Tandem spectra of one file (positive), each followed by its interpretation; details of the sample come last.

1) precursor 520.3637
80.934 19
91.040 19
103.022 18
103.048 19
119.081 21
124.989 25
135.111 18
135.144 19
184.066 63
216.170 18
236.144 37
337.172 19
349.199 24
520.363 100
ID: Low-mass fragments fit 119.081 C4H11N2O2+. Elutes at 5.9 min.

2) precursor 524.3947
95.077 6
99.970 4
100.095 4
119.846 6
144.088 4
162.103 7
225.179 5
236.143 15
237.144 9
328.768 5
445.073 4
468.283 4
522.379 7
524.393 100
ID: Best ion formula, uncertain: C30H54NO6+. Elutes at 6.3 min.

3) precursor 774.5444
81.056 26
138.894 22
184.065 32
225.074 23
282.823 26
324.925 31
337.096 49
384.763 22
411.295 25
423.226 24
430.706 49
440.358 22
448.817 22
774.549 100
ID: Best ion formula, uncertain: C43H77NNaO9+. This ion alone may not settle the call. Some main peaks are unassigned, so the spectrum may be mixed. Elutes at 9.7 min.

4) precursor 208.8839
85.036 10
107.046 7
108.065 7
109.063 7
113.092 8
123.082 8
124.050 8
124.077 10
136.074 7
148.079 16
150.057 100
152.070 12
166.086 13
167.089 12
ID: No confident match or formula. Elutes at 12.1 min.

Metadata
Organism or sample type: Porites
MS platform: maXis
Study design: Coral (Porites) samples were collected to allow 3D visualization of the coral metabolome.
Material: coral tissue
Study: 3D Coral Metabolomics
